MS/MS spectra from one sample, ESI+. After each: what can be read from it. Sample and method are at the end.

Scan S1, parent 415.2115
strong (>30%): 119.0701 [C5H11O3+] 344.7751
medium (5-30%): 72.9781 91.0810
-> Tentative composition C24H31O6+. Elutes at 335 s.

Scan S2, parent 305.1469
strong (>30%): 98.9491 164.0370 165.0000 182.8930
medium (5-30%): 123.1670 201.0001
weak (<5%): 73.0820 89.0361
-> Ion formula C14H22N2NaO4+; adduct and structure open. A better scan would help confirm this. Much of the strong signal is not assigned to this ion. Elutes at 335 s.

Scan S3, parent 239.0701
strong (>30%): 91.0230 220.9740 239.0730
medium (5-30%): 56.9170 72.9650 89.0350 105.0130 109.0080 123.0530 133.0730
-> No confident formula. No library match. Elutes at 335 s.

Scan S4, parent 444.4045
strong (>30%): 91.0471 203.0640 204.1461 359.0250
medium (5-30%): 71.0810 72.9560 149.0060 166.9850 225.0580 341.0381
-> Tentative composition C26H54NO4+. Much of the strong signal is not assigned to this ion. Elutes at 336 s.

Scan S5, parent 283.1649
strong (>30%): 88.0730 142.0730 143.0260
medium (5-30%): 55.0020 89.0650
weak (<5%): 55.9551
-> Tentative composition C14H23N2O4+. A better scan would help confirm this. Elutes at 336 s.

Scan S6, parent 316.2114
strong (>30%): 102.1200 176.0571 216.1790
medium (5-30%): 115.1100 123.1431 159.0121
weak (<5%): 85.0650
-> Tentative composition C16H30NO5+. A better scan would help confirm this. Elutes at 337 s.

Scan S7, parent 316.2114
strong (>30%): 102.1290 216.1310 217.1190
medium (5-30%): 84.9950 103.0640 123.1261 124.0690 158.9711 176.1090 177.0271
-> Ion formula C16H30NO5+; adduct and structure open. A better scan would help confirm this. Much of the strong signal is not assigned to this ion. Elutes at 338 s.

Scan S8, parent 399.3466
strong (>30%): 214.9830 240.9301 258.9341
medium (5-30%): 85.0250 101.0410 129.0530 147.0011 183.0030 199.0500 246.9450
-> Tentative composition C24H47O4+. Much of the strong signal is not assigned to this ion. Elutes at 339 s.

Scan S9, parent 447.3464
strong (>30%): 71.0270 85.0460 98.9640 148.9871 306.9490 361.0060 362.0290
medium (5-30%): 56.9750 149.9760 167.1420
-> Tentative composition C28H47O4+. Much of the strong signal is not assigned to this ion. Elutes at 339 s.

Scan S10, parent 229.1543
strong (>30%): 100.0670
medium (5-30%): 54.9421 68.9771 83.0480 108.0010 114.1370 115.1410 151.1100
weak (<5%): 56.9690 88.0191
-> Tentative composition C11H21N2O3+. A better scan would help confirm this. Much of the strong signal is not assigned to this ion. Elutes at 340 s.

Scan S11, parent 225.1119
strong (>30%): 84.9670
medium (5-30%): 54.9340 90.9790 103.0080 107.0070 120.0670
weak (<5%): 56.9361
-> Ion formula C12H17O4+; adduct and structure open. A better scan would help confirm this. Much of the strong signal is not assigned to this ion. Elutes at 340 s.

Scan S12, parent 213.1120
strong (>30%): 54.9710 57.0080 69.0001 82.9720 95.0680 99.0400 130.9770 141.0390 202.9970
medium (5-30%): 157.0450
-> No confident formula. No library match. Elutes at 341 s.

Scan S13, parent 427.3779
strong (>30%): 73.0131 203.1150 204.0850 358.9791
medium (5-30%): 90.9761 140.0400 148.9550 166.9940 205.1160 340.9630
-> Ion formula C26H51O4+; adduct and structure open. A better scan would help confirm this. Much of the strong signal is not assigned to this ion. Elutes at 341 s.

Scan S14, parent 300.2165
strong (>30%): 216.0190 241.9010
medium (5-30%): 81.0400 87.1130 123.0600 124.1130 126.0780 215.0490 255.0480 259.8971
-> Tentative composition C16H30NO4+. A better scan would help confirm this. Much of the strong signal is not assigned to this ion. Elutes at 341 s.

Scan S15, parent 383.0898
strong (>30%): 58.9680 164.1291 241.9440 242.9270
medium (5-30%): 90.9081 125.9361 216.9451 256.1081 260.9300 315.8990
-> No confident formula. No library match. Elutes at 341 s.

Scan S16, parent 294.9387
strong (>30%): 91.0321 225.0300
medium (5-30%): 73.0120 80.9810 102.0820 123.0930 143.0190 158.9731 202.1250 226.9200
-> Probably not a sample metabolite as such: salt cluster ion, C4O4F6Na3+. A better scan would help confirm this. Elutes at 342 s.

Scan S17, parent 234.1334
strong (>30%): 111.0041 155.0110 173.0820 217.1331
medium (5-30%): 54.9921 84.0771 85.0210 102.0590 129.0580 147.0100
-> Tentative composition C10H20NO5+. Much of the strong signal is not assigned to this ion. Elutes at 342 s.

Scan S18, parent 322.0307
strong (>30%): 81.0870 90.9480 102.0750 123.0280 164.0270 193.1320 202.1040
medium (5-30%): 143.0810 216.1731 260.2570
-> No confident formula. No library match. Elutes at 342 s.

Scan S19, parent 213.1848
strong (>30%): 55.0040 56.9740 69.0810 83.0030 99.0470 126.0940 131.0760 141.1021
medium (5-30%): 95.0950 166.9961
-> Tentative composition C13H25O2+. Much of the strong signal is not assigned to this ion. Elutes at 342 s.

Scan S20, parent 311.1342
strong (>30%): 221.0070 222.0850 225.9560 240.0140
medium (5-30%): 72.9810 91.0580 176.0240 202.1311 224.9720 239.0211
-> Reads as siloxane background ion. A better scan would help confirm this. Elutes at 342 s.

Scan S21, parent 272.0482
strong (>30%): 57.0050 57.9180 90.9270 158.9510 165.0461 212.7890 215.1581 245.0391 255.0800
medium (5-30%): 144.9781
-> No confident formula. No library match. Elutes at 343 s.

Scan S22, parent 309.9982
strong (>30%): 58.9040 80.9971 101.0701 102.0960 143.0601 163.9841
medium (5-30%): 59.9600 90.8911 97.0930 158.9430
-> No confident formula. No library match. Elutes at 343 s.

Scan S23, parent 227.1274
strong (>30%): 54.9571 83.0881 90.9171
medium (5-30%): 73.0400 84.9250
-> Tentative composition C12H19O4+. A better scan would help confirm this. Much of the strong signal is not assigned to this ion. Elutes at 344 s.

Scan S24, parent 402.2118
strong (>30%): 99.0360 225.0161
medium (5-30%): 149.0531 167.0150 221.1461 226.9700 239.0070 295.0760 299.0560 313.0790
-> Reads as siloxane background ion. A better scan would help confirm this. Elutes at 344 s.

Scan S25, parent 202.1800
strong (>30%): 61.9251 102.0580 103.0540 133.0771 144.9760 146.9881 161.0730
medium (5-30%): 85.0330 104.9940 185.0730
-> Tentative composition C11H24NO2+. Much of the strong signal is not assigned to this ion. Elutes at 344 s.

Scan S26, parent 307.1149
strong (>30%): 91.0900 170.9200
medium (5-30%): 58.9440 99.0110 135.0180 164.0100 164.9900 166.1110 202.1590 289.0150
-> Tentative composition C14H20NaO6+. This ion alone may not settle the call. Much of the strong signal is not assigned to this ion. Elutes at 344 s.

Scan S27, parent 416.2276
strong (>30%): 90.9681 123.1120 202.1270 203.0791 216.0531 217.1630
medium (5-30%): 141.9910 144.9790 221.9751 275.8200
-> Tentative composition C20H34NO8+. A better scan would help confirm this. Much of the strong signal is not assigned to this ion. Elutes at 347 s.

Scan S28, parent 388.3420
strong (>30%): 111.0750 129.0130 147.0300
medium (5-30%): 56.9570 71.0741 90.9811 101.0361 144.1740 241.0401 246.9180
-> Tentative composition C22H46NO4+. Much of the strong signal is not assigned to this ion. Elutes at 347 s.

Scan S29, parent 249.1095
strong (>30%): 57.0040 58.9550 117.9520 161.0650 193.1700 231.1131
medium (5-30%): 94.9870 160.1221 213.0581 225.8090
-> Tentative composition C12H18NaO4+. This ion alone may not settle the call. Much of the strong signal is not assigned to this ion. Elutes at 348 s.

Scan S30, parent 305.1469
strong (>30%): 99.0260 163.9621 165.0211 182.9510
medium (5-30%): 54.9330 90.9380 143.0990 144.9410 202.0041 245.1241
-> Ion formula C14H22N2NaO4+; adduct and structure open. A better scan would help confirm this. Much of the strong signal is not assigned to this ion. Elutes at 348 s.

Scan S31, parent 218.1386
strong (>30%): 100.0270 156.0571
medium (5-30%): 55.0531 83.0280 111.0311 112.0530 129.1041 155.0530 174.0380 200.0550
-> Tentative composition C10H20NO4+. Much of the strong signal is not assigned to this ion. Elutes at 348 s.

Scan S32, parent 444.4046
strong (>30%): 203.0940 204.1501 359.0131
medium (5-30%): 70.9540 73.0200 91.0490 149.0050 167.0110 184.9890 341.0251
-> Tentative composition C26H54NO4+. Much of the strong signal is not assigned to this ion. Elutes at 348 s.

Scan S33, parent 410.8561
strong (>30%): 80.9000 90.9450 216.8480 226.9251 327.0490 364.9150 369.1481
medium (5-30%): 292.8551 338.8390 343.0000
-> Reads as inorganic or metal-containing ion. A better scan would help confirm this. Elutes at 348 s.

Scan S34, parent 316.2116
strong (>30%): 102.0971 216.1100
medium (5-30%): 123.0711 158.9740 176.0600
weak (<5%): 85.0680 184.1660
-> Ion formula C16H30NO5+; adduct and structure open. A better scan would help confirm this. Much of the strong signal is not assigned to this ion. Elutes at 349 s.

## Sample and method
Source: Homo sapiens
Mass spectrometer: Orbitrap Eclipse
Preparation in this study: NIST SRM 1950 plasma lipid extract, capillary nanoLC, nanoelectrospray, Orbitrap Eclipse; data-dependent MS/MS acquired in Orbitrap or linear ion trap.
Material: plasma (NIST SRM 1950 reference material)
Method: MS/MS in quadrupole linear ion trap
Dataset: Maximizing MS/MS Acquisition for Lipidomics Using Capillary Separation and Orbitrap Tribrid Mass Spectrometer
Tags: lipidomics, nanoLC, tribrid instrument
